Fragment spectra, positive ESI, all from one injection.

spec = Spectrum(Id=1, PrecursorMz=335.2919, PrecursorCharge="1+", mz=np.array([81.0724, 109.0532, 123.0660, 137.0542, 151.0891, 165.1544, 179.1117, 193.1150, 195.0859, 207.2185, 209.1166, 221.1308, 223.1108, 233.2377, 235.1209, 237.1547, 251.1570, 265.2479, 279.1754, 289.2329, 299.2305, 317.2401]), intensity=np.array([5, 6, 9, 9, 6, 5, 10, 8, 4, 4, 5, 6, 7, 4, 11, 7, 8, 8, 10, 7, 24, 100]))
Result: The ion is C22H39O2+. This scan alone may not settle the call. Some main peaks are unassigned, so the spectrum may be mixed. Retention 1129 s.

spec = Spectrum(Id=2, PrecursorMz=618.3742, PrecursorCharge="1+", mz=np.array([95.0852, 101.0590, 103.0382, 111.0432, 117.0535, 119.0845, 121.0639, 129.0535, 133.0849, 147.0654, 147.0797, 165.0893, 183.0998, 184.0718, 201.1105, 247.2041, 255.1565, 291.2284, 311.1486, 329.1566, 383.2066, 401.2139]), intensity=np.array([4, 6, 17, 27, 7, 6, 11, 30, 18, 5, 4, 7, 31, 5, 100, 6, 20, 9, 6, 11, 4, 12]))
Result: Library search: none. No formula scored well. Low-mass fragments fit 133.0849 C6H13O3+, 129.0535 C6H9O3+, 121.0639 C8H9O+, 119.0845 C9H11+, 117.0535 C5H9O3+, 111.0432 C6H7O2+, 103.0382 C4H7O3+, 101.0590 C5H9O2+. Commonly read as 133.0849 (polyethylene glycol unit), though other structures fit. Retention 1103 s.

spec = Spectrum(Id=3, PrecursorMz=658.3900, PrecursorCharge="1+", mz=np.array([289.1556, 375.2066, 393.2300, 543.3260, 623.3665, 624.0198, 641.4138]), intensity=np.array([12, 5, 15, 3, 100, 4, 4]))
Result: The ion is C37H56NO9+. This scan alone may not settle the call. Some main peaks are unassigned, so the spectrum may be mixed. Retention 1118 s.

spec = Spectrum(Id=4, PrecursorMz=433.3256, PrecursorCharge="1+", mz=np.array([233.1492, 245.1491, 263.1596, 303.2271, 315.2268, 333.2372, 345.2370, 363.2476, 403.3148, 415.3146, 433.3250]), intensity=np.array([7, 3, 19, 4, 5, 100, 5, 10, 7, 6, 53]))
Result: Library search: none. Tentative formulas, best first: C25H46NaO4+, score 0.23. Retention 1127 s.

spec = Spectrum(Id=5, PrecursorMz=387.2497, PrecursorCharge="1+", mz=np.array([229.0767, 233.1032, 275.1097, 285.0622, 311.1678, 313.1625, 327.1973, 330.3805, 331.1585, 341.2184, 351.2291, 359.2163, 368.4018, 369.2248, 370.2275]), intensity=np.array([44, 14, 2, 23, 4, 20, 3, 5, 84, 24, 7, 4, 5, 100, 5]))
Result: Tentative composition C24H35O4+. This scan alone may not settle the call. Some main peaks are unassigned, so the spectrum may be mixed. Retention 1134 s.

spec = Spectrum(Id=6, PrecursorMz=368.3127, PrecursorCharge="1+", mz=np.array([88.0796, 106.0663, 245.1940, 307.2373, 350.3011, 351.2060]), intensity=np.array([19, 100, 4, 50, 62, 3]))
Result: The ion is C22H42NO3+. This scan alone may not settle the call. Retention 1099 s.

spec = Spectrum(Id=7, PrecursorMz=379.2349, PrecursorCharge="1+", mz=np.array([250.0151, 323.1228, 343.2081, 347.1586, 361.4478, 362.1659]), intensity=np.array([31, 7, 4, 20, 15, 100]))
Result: Tentative composition C24H31N2O2+. This scan alone may not settle the call. Some main peaks are unassigned, so the spectrum may be mixed. Retention 1101 s.

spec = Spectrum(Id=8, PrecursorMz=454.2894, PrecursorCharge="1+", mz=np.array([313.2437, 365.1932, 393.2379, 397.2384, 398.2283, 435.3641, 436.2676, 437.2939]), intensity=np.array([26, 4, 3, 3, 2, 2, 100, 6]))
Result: The ion is C21H45NO7P+. This scan alone may not settle the call. Some main peaks are unassigned, so the spectrum may be mixed. Retention 1105 s.

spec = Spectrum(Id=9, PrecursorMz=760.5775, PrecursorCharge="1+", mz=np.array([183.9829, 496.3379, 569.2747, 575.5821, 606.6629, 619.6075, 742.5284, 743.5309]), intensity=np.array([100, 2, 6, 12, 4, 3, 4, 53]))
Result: Tentative composition C42H83NO8P+. This scan alone may not settle the call. Some main peaks are unassigned, so the spectrum may be mixed. Retention 1150 s.

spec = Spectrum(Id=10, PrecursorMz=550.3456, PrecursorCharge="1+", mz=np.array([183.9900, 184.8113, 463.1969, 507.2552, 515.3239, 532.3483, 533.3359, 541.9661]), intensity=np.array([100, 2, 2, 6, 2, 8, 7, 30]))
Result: Tentative composition C27H53NO8P+. Retention 1148 s.
Peaks:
- 183.9900: C7H5O4P+•

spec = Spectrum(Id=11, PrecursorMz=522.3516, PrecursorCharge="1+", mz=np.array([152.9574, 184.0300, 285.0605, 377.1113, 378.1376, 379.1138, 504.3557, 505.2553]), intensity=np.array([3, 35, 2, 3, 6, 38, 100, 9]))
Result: The ion is C26H53NO7P+. This scan alone may not settle the call. Some main peaks are unassigned, so the spectrum may be mixed. Retention 1112 s.

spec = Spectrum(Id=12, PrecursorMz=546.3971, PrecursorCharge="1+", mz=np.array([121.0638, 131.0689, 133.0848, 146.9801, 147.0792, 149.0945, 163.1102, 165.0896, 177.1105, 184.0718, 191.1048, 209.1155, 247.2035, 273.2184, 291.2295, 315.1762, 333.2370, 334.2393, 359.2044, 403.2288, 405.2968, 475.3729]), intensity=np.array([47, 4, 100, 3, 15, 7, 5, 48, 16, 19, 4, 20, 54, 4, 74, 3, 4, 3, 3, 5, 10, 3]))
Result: Tentatively CCCCCCCCCc1ccc(OCCOCCOCCOCCOCCOCCOCCO)cc1 or a related isomer (C29H52O8, [M+NH4]+). Retention 1138 s.
Peaks:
- 403.2288: C20H35O8+
- 291.2295: C19H31O2+
- 247.2035: C17H27O+
- 209.1155: C12H17O3+
- 191.1048: C12H15O2+
- 184.0718: C9H12O4+•
- 165.0896: C10H13O2+
- 163.1102: C11H15O+
- 149.0945: C10H13O+
- 147.0792: C10H11O+
- 121.0638: C8H9O+
Possible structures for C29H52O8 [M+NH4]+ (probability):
- 11% CCCCCCCCCc1ccc(OCCOCCOCCOCCOCCOCCOCCO)cc1
- 11% CCCCCCC(C)(C)c1ccc(OCCOCCOCCOCCOCCOCCOCCO)cc1
- 78% not listed

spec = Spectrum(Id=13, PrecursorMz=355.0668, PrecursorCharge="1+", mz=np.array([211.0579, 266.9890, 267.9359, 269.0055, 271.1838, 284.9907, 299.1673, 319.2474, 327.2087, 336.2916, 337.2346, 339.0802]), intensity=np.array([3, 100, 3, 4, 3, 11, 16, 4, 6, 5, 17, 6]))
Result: Reads as siloxane background ion. This scan alone may not settle the call. Retention 1096 s.

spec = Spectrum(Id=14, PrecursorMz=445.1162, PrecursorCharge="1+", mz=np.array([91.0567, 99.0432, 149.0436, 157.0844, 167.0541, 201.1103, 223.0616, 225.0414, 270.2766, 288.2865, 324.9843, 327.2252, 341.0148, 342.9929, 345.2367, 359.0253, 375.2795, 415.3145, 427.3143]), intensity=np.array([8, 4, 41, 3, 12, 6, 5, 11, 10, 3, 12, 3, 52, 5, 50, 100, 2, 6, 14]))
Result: Reads as siloxane background ion. Retention 1099 s.

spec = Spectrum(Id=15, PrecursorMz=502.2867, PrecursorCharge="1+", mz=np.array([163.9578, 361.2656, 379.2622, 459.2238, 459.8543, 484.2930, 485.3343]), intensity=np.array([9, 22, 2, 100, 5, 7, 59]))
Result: The ion is C23H46NNaO7P+. This scan alone may not settle the call. Some main peaks are unassigned, so the spectrum may be mixed. Retention 1103 s.

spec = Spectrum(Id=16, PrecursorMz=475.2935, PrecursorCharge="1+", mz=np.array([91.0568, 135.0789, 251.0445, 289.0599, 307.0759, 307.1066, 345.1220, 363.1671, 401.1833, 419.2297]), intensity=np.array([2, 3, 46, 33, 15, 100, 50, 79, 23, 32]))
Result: Tentative composition C28H44O4P+. The call may need more than this one scan. Some main peaks are unassigned, so the spectrum may be mixed. Retention 1107 s.

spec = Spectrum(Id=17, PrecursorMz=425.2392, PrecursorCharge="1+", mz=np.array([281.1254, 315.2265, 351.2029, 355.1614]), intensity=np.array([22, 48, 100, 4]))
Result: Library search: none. Tentative formulas, best first: C25H33N2O4+, score 0.62; C21H39NaO5P+, score 0.15. The first would be C25H32N2O4 as [M+H]+. Under C25H33N2O4+: main product ions: 355.1614 C20H23N2O4+, 351.2029 C22H27N2O2+, 281.1254 C17H17N2O2+. Retention 1120 s.

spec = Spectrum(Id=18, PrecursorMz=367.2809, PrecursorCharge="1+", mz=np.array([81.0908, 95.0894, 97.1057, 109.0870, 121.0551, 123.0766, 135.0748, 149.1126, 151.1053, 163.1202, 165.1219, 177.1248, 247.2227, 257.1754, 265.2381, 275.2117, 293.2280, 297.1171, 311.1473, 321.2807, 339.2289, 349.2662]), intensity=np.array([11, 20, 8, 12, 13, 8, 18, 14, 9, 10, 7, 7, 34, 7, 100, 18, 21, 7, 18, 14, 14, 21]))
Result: Tentative composition C22H39O4+. This scan alone may not settle the call. Retention 1123 s.

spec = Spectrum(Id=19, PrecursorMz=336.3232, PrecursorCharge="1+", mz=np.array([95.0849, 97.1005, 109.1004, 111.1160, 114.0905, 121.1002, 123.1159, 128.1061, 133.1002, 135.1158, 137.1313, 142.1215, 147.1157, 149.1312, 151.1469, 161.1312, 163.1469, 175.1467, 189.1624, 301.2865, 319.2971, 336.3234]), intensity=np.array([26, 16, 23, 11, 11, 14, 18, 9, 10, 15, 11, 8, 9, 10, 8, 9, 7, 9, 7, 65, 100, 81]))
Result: The ion is C22H42NO+. Retention 1104 s.
Peaks:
- 336.3234: C22H42NO+ precursor
- 319.2971: C22H39O+ (loss of NH3)
- 301.2865: C22H37+ (loss of H2O + NH3)
- 175.1467: C13H19+
- 163.1469: C12H19+
- 161.1312: C12H17+
- 151.1469: C11H19+
- 149.1312: C11H17+
- 147.1157: C11H15+
- 142.1215: C8H16NO+
- 137.1313: C10H17+
- 135.1158: C10H15+
- 133.1002: C10H13+
- 128.1061: C7H14NO+
- 123.1159: C9H15+
- 121.1002: C9H13+
- 114.0905: C6H12NO+
- 111.1160: C8H15+
- 109.1004: C8H13+
- 97.1005: C7H13+
- 95.0849: C7H11+

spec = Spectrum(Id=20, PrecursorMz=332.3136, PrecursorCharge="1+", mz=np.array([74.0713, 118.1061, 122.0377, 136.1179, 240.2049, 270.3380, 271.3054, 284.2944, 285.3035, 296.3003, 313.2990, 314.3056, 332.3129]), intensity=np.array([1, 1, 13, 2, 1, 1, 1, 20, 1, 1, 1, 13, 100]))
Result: Tentative composition C19H42NO3+. Retention 1106 s.

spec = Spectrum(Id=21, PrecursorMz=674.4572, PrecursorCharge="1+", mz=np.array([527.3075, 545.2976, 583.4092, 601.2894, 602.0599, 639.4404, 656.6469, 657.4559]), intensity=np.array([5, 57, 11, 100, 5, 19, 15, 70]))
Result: Tentative composition C39H64NO8+. This scan alone may not settle the call. Retention 1157 s.

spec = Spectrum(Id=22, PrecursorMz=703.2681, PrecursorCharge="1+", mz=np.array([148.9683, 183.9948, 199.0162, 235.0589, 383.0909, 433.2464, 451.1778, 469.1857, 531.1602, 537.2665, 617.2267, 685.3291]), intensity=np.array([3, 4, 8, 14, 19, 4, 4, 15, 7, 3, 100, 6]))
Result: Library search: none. Tentative formulas, best first: C37H43ClF3N2O6+, score 0.84. The first would be C37H42ClF3N2O6 as [M+H]+. Retention 1091 s.

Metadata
Sample origin: Homo sapiens
Instrument: LTQ Orbitrap Velos
Preparation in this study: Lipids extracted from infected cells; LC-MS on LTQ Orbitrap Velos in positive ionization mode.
Treatment: icSARS-CoV delta ORF6 mutant infection
Material: cells
Strain: 2B4
Dose: MOI 5
Time: 72 h post-infection
Method: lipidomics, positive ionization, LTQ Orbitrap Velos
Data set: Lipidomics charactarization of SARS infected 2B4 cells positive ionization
Keywords: proteomics
MassIVE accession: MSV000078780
